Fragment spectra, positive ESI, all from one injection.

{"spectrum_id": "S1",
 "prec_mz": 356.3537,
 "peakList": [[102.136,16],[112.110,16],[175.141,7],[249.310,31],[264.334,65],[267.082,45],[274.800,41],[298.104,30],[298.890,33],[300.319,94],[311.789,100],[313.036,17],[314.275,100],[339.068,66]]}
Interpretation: Best ion formula, uncertain: C22H46NO2+. Much of the strong signal is not assigned to this ion. It comes off at 2 s.

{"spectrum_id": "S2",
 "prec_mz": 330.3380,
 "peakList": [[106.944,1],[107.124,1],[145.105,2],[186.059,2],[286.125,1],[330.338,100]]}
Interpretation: Best ion formula, uncertain: C20H44NO2+. It comes off at 4 s.

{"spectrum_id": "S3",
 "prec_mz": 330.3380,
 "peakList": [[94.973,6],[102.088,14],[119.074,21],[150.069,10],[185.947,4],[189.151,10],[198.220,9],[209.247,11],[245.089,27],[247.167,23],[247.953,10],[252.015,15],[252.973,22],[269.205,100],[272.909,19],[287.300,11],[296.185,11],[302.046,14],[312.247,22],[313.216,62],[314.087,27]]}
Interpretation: Best ion formula, uncertain: C20H44NO2+. This scan alone may not settle the call. Much of the strong signal is not assigned to this ion. It comes off at 4 s.

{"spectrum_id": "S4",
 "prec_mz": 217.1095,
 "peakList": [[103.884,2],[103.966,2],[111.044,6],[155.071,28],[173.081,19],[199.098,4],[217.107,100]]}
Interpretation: Precursor loses H2O to 199.098. By mass alone: 173.081 C8H13O4+, 155.071 C8H11O3+. No formula scored well. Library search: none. It comes off at 7 s.

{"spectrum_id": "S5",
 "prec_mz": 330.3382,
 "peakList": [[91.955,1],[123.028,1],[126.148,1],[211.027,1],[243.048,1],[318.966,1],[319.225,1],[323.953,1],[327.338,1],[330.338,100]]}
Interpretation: Best ion formula, uncertain: C20H44NO2+. It comes off at 14 s.

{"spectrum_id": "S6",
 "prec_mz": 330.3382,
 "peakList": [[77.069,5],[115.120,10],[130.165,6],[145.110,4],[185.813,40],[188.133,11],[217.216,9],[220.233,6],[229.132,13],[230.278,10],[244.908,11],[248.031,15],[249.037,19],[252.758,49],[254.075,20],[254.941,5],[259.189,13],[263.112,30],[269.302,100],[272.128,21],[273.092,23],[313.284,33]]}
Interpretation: Best ion formula, uncertain: C20H44NO2+. This scan alone may not settle the call. Much of the strong signal is not assigned to this ion. It comes off at 15 s.

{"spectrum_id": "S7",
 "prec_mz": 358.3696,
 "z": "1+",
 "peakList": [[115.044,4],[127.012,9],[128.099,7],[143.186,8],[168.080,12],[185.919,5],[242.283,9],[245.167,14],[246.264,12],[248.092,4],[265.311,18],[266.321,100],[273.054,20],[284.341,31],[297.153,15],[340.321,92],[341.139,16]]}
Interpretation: Best ion formula, uncertain: C22H48NO2+. This scan alone may not settle the call. Much of the strong signal is not assigned to this ion. It comes off at 16 s.

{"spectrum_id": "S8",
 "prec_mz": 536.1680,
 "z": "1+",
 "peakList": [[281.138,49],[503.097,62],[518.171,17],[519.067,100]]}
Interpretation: Reads as siloxane background ion. This scan alone may not settle the call. It comes off at 19 s.

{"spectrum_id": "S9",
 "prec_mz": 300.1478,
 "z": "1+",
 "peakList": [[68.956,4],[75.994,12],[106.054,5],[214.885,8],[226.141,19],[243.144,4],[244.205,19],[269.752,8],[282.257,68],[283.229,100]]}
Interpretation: Best ion formula, uncertain: C14H23ClN3O2+. This scan alone may not settle the call. Much of the strong signal is not assigned to this ion. It comes off at 23 s.

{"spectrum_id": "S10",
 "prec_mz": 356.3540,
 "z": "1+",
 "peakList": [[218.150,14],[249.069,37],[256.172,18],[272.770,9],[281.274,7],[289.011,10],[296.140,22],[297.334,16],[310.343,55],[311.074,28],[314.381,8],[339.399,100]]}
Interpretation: Best ion formula, uncertain: C22H46NO2+. This scan alone may not settle the call. Much of the strong signal is not assigned to this ion. It comes off at 23 s.

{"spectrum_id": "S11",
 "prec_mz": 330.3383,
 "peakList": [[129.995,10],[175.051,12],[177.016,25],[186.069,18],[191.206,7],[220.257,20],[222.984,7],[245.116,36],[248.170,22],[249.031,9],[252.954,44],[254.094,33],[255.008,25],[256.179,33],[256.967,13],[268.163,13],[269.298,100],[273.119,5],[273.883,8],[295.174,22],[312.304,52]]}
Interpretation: Best ion formula, uncertain: C20H44NO2+. This scan alone may not settle the call. Much of the strong signal is not assigned to this ion. It comes off at 26 s.

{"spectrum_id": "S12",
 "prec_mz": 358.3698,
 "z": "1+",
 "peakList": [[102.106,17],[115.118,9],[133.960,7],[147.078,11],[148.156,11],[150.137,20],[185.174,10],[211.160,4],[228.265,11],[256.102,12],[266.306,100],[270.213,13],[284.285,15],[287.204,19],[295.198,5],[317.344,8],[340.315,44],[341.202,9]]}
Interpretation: The ion is C22H48NO2+. This scan alone may not settle the call. Much of the strong signal is not assigned to this ion. It comes off at 27 s.

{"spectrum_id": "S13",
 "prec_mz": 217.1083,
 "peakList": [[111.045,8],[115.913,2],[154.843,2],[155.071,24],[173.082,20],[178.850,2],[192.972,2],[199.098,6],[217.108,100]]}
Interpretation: Precursor loses H2O to 199.098. Formula candidates: C10H17O5+ 0.83. If right, neutral C10H16O5, [M+H]+. If C10H17O5+: main product ions: 199.098 C10H15O4+, 173.082 C8H13O4+, 155.071 C8H11O3+, 111.045 C6H7O2+. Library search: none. It comes off at 29 s.

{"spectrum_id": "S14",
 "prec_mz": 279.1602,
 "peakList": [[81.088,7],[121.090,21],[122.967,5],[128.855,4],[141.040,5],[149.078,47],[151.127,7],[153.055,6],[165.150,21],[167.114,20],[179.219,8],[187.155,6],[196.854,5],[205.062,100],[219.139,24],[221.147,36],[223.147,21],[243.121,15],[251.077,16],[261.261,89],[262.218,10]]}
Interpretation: Precursor loses C2H4O2 to 219.139. By mass alone: 153.055 C8H9O3+. No formula scored well. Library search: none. It comes off at 31 s.

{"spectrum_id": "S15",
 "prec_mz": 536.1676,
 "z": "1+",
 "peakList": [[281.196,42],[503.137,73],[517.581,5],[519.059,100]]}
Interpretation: Reads as siloxane background ion. This scan alone may not settle the call. It comes off at 32 s.

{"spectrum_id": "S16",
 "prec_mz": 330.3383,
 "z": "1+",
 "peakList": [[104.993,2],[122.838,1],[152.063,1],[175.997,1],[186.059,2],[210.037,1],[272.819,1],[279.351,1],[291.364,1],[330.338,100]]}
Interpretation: The ion is C20H44NO2+. This scan alone may not settle the call. It comes off at 36 s.

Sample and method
Species: Homo sapiens
MS platform: LTQ Orbitrap Velos
Preparation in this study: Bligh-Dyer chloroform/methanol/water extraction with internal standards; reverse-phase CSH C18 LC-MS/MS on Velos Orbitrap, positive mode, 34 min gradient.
Sample metadata: material: cells; time: 48 h; strain: HEK293T; treatment: viral protein orf6 plasmid
Data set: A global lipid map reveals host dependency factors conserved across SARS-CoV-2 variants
